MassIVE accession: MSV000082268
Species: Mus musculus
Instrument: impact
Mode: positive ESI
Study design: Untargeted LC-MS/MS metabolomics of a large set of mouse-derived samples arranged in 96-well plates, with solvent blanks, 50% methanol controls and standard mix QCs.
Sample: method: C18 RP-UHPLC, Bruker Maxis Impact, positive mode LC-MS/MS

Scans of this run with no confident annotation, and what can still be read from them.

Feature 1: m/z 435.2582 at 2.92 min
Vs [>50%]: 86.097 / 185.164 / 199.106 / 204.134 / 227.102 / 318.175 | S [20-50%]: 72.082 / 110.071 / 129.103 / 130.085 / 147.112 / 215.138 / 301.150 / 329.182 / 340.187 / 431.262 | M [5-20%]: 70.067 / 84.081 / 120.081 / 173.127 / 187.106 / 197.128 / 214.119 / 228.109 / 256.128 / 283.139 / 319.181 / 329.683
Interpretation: Fragments with one fitting formula: 147.112 C6H15N2O2+, 129.103 C6H13N2O+, 110.071 C5H8N3+, 86.097 C5H12N+, 84.081 C5H10N+. Often a marker: 110.071 (histidine immonium), 86.097 (leucine or isoleucine immonium), 84.081 (lysine or pipecolate immonium); isomers are possible. No formula scored well. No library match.

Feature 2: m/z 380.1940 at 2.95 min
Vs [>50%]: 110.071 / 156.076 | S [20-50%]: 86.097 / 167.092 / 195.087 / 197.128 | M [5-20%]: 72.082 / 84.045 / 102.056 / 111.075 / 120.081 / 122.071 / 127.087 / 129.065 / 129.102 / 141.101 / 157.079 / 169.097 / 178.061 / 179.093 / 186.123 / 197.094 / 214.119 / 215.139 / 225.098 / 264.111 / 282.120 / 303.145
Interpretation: Fragments with one fitting formula: 169.097 C8H13N2O2+, 156.076 C6H10N3O2+, 129.065 C5H9N2O2+, 127.087 C6H11N2O+, 110.071 C5H8N3+, 84.045 C4H6NO+. Often a marker: 110.071 (histidine immonium); isomers are possible. No formula scored well. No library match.

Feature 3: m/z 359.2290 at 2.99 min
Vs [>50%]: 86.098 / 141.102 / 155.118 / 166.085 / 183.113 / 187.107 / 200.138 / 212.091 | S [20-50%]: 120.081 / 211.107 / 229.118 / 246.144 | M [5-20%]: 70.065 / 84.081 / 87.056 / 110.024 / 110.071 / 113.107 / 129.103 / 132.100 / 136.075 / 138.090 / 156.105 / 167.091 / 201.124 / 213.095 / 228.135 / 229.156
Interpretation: Composition C16H31N4O5+; not identified further.
Assigned peaks: 70.065 C4H8N+ | 84.081 C5H10N+ | 87.056 C3H7N2O+ | 110.024 C5H4NO2+ | 110.071 C5H8N3+ | 113.107 C6H13N2+ | 136.075 C8H10NO+ | 138.090 C8H12NO+ | 141.102 C7H13N2O+ | 155.118 C8H15N2O+ | 183.113 C9H15N2O2+ (C7H16N2O3 lost) | 187.107 C8H15N2O3+ (C8H16N2O2 lost) | 200.138 C9H18N3O2+ (C7H13NO3 lost) | 211.107 C10H15N2O3+ (C6H16N2O2 lost) | 212.091 C10H14NO4+ (C6H17N3O lost) | 228.135 C10H18N3O3+ (C6H13NO2 lost) | 229.118 C10H17N2O4+ (C6H14N2O lost) | 229.156 C14H19N3+• | 246.144 C10H20N3O4+ (C6H11NO lost)

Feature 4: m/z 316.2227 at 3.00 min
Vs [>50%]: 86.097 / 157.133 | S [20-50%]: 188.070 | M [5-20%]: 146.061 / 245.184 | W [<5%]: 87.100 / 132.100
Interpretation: Ion C15H30N3O4+, likely [M+H]+ of C15H29N3O4; structure open.
Assigned peaks: 86.097 C5H12N+ | 146.061 C9H8NO+ (C6H22N2O3 lost) | 157.133 C8H17N2O+ (C7H13NO3 lost)

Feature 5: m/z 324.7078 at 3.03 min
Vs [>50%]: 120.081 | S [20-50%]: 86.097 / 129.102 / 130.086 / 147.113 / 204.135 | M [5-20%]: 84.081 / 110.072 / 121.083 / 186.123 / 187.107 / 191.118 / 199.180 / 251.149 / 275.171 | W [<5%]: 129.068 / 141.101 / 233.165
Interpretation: Fragments with one fitting formula: 86.097 C5H12N+, 84.081 C5H10N+. Often a marker: 86.097 (leucine or isoleucine immonium), 84.081 (lysine or pipecolate immonium); isomers are possible. No formula scored well. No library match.

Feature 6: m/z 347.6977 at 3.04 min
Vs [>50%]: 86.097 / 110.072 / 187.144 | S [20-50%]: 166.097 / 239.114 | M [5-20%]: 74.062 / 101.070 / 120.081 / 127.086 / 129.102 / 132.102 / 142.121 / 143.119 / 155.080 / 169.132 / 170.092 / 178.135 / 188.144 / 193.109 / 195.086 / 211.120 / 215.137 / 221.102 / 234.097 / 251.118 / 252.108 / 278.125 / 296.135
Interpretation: Fragments with one fitting formula: 132.102 C6H14NO2+, 101.070 C4H9N2O+. No formula scored well. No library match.

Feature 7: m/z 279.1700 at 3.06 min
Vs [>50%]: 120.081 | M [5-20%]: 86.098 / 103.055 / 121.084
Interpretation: Tentatively H-Phe-Leu-OH, CC(C)CC(NC(=O)C(N)Cc1ccccc1)C(=O)O or a related isomer (C15H22N2O3, [M+H]+). Likely class: Carboxylic acids and derivatives.
Assigned peaks: 103.055 C8H7+ (C7H16N2O3 lost)

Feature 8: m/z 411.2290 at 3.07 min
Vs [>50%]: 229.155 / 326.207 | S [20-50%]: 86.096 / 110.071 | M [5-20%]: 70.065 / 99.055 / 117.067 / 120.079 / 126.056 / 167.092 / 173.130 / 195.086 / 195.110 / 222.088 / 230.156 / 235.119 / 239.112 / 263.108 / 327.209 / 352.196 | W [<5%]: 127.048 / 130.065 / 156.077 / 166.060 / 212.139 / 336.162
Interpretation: Fragments with one fitting formula: 99.055 C4H7N2O+, 86.096 C5H12N+, 70.065 C4H8N+. Often a marker: 86.096 (leucine or isoleucine immonium); isomers are possible. No formula scored well. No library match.

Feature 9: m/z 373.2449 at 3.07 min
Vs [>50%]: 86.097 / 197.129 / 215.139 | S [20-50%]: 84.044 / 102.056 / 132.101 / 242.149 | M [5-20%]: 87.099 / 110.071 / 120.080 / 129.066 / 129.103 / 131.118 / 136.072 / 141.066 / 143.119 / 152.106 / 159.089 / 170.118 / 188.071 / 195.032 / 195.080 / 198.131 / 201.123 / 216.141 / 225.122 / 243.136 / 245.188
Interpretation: Ion C17H33N4O5+, likely [M+H]+ of C17H32N4O5; structure open.
Assigned peaks: 84.044 C4H6NO+ | 86.097 C5H12N+ | 102.056 C4H8NO2+ | 110.071 C5H8N3+ | 129.066 C5H9N2O2+ | 131.118 C6H15N2O+ | 132.101 C6H14NO2+ | 136.072 C3H10N3O3+ | 141.066 C6H9N2O2+ | 188.071 C11H10NO2+ (C6H23N3O3 lost) | 195.080 C14H11O+ (C3H22N4O4 lost) | 197.129 C10H17N2O2+ (C7H16N2O3 lost) | 201.123 C9H17N2O3+ (C8H16N2O2 lost) | 215.139 C10H19N2O3+ (C7H14N2O2 lost) | 225.122 C11H17N2O3+ (C6H16N2O2 lost) | 242.149 C11H20N3O3+ (C6H13NO2 lost) | 243.136 C14H17N3O+•

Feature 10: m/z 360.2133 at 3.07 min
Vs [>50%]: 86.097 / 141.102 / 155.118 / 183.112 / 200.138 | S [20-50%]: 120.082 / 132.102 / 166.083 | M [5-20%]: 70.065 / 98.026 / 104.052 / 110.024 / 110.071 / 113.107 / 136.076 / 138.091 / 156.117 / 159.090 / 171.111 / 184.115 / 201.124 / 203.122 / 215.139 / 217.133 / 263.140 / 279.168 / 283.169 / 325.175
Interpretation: Ion C16H30N3O6+, likely [M+H]+ of C16H29N3O6; structure open.
Assigned peaks: 70.065 C4H8N+ | 86.097 C5H12N+ | 110.024 C5H4NO2+ | 110.071 C5H8N3+ | 113.107 C6H13N2+ | 132.102 C6H14NO2+ | 136.076 C8H10NO+ | 138.091 C8H12NO+ | 141.102 C7H13N2O+ | 155.118 C8H15N2O+ | 183.112 C9H15N2O2+ (C7H15NO4 lost) | 201.124 C9H17N2O3+ (C7H13NO3 lost) | 215.139 C10H19N2O3+ (C6H11NO3 lost) | 217.133 C13H17N2O+ (C3H13NO5 lost) | 325.175 C16H25N2O5+ (H2O + NH3 lost)
Candidates for C16H29N3O6 [M+H]+, with the chance of each: Asp-Leu-Leu, CC(C)CC(NC(=O)C(CC(C)C)NC(=O)C(N)CC(=O)O)C(=O)O, p=6% | Asp-Ile-Leu, CCC(C)C(NC(=O)C(N)CC(=O)O)C(=O)NC(CC(C)C)C(=O)O, p=4% | Asp-Ile-Ile, CCC(C)C(NC(=O)C(NC(=O)C(N)CC(=O)O)C(C)CC)C(=O)O, p=4% | Asp-Leu-Ile, CCC(C)C(NC(=O)C(CC(C)C)NC(=O)C(N)CC(=O)O)C(=O)O, p=3% | none of these, p=83%

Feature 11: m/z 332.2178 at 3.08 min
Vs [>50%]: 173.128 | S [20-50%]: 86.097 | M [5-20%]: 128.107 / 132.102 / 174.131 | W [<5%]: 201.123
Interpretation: Tentatively Ser-Ile-Leu, CCC(C)C(NC(=O)C(N)CO)C(=O)NC(CC(C)C)C(=O)O or a related isomer (C15H29N3O5, [M+H]+). Likely class: Carboxylic acids and derivatives.
Assigned peaks: 86.097 C5H12N+ | 128.107 C7H14NO+ | 132.102 C6H14NO2+ | 173.128 C8H17N2O2+ (C7H13NO3 lost) | 201.123 C9H17N2O3+ (C6H13NO2 lost)
Candidates for C15H29N3O5 [M+H]+, with the chance of each: Ser-Ile-Ile, CCC(C)C(NC(=O)C(NC(=O)C(N)CO)C(C)CC)C(=O)O, p=16% | Ser-Ile-Leu, CCC(C)C(NC(=O)C(N)CO)C(=O)NC(CC(C)C)C(=O)O, p=10% | Ser-Leu-Leu, CC(C)CC(NC(=O)C(CC(C)C)NC(=O)C(N)CO)C(=O)O, p=4% | Ser-Leu-Ile, CCC(C)C(NC(=O)C(CC(C)C)NC(=O)C(N)CO)C(=O)O, p=4% | none of these, p=66%

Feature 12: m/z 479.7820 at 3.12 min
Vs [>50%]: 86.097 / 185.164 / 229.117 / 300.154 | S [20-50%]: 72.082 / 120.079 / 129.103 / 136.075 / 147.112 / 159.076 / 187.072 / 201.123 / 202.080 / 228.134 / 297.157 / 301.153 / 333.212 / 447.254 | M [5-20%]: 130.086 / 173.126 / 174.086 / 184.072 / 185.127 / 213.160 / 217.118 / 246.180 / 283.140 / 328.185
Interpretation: Fragments with one fitting formula: 159.076 C6H11N2O3+, 147.112 C6H15N2O2+, 130.086 C6H12NO2+, 86.097 C5H12N+. No formula scored well. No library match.

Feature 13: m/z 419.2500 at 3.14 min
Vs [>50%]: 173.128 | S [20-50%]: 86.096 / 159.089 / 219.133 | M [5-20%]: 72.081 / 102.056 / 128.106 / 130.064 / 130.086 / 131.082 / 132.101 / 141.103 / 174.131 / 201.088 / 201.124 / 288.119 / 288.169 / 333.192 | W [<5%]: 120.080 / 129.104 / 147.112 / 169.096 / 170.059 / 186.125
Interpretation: Best ion formula, uncertain: C18H35N4O7+.
Assigned peaks: 72.081 C4H10N+ | 86.096 C5H12N+ | 102.056 C4H8NO2+ | 128.106 C7H14NO+ | 130.064 C9H8N+ | 130.086 C6H12NO2+ | 131.082 C5H11N2O2+ | 132.101 C6H14NO2+ | 147.112 C6H15N2O2+ | 169.096 C8H13N2O2+ | 173.128 C8H17N2O2+ | 201.124 C9H17N2O3+ | 219.133 C9H19N2O4+ | 288.119 C11H18N3O6+ (C7H17NO lost) | 288.169 C16H22N3O2+ (C2H13NO5 lost) | 333.192 C17H25N4O3+ (CH10O4 lost)

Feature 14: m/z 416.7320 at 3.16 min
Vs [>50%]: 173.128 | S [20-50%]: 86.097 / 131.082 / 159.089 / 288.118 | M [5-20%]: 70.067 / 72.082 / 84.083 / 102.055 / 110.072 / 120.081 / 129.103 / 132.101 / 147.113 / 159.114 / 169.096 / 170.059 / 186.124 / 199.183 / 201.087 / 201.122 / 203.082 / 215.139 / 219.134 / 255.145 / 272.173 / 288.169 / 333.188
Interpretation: Fragments with one fitting formula: 131.082 C5H11N2O2+, 129.103 C6H13N2O+, 102.055 C4H8NO2+, 86.097 C5H12N+. Often a marker: 86.097 (leucine or isoleucine immonium); isomers are possible. No formula scored well. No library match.

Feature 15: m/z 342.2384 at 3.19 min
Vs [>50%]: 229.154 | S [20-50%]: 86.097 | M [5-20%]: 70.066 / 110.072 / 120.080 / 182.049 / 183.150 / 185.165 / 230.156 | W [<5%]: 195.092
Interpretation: Ion C17H32N3O4+, likely [M+H]+ of C17H31N3O4; structure open. A better scan would help confirm this.
Assigned peaks: 86.097 C5H12N+ | 185.165 C10H21N2O+ (C7H11NO3 lost) | 229.154 C11H21N2O3+ (C6H11NO lost)
Candidates for C17H31N3O4 [M+H]+, with the chance of each: diprotin A, CCC(C)C(N)C(=O)N1CCCC1C(=O)NC(C(=O)O)C(C)CC, p=20% | Leu-Pro-Ile, CCC(C)C(NC(=O)C1CCCN1C(=O)C(N)CC(C)C)C(=O)O, p=7% | Ile-Pro-Leu, CCC(C)C(N)C(=O)N1CCCC1C(=O)NC(CC(C)C)C(=O)O, p=5% | CCC(C)C(N)C(=O)N1CCCC1C(=O)NC(C(=O)O)C(C)(C)C, p=5% | none of these, p=63%

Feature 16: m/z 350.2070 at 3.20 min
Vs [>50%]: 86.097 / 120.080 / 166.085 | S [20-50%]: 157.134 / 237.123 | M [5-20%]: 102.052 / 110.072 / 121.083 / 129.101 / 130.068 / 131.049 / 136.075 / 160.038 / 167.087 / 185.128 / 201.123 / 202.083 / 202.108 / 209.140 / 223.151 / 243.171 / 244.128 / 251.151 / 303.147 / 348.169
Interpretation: Tentatively Ile-Ala-Phe, CCC(C)C(N)C(=O)NC(C)C(=O)NC(Cc1ccccc1)C(=O)O or a related isomer (C18H27N3O4, [M+H]+). Likely class: Polypeptides.
Assigned peaks: 131.049 C9H7O+ | 136.075 C8H10NO+ | 157.134 C8H17N2O+ (C10H11NO3 lost) | 166.085 C9H12NO2+ (C9H16N2O2 lost) | 185.128 C9H17N2O2+ (C9H11NO2 lost) | 201.123 C9H17N2O3+ (C9H11NO lost) | 202.083 C7H12N3O4+ (C11H16 lost) | 202.108 C9H16NO4+ (C9H12N2 lost) | 237.123 C12H17N2O3+ (C6H11NO lost) | 243.171 C12H23N2O3+ (C6H5NO lost) | 244.128 C10H18N3O4+ (C8H10 lost)
Candidates for C18H27N3O4 [M+H]+, with the chance of each: Ile-Ala-Phe, CCC(C)C(N)C(=O)NC(C)C(=O)NC(Cc1ccccc1)C(=O)O, p=69% | Leu-Ala-Phe, CC(C)CC(N)C(=O)NC(C)C(=O)NC(Cc1ccccc1)C(=O)O, p=6% | none of these, p=25%

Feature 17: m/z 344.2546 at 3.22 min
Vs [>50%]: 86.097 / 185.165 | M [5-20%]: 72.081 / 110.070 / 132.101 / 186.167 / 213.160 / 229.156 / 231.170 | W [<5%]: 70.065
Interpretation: Tentatively Val-Leu-Ile, CCC(C)C(NC(=O)C(CC(C)C)NC(=O)C(N)C(C)C)C(=O)O or a related isomer (C17H33N3O4, [M+H]+). Likely class: Polypeptides.
Assigned peaks: 70.065 C4H8N+ | 72.081 C4H10N+ | 86.097 C5H12N+ | 132.101 C6H14NO2+ | 185.165 C10H21N2O+ (C7H13NO3 lost) | 231.170 C11H23N2O3+ (C6H11NO lost)
Candidates for C17H33N3O4 [M+H]+, with the chance of each: Val-Ile-Ile, CCC(C)C(NC(=O)C(NC(=O)C(N)C(C)C)C(C)CC)C(=O)O, p=6% | Val-Ile-Leu, CCC(C)C(NC(=O)C(N)C(C)C)C(=O)NC(CC(C)C)C(=O)O, p=4% | Val-Leu-Ile, CCC(C)C(NC(=O)C(CC(C)C)NC(=O)C(N)C(C)C)C(=O)O, p=3% | none of these, p=87%

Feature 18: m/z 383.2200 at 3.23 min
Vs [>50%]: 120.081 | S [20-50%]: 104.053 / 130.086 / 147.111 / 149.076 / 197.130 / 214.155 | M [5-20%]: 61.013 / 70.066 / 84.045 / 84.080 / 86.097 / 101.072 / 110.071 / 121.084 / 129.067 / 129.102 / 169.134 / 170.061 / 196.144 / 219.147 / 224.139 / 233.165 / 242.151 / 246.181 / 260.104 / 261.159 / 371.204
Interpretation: Fragments with one fitting formula: 169.134 C9H17N2O+, 130.086 C6H12NO2+, 129.102 C6H13N2O+, 110.071 C5H8N3+, 86.097 C5H12N+, 84.045 C4H6NO+, 70.066 C4H8N+. Often a marker: 110.071 (histidine immonium); isomers are possible. No formula scored well. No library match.

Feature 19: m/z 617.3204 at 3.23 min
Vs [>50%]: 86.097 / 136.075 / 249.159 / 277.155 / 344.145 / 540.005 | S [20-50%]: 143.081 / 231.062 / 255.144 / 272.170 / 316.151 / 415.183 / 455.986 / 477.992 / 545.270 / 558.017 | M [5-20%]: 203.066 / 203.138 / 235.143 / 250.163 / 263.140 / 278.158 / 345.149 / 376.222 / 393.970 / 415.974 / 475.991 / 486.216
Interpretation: Fragments with one fitting formula: 143.081 C6H11N2O2+, 136.075 C8H10NO+. Often a marker: 136.075 (tyrosine immonium); isomers are possible. No formula scored well. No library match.
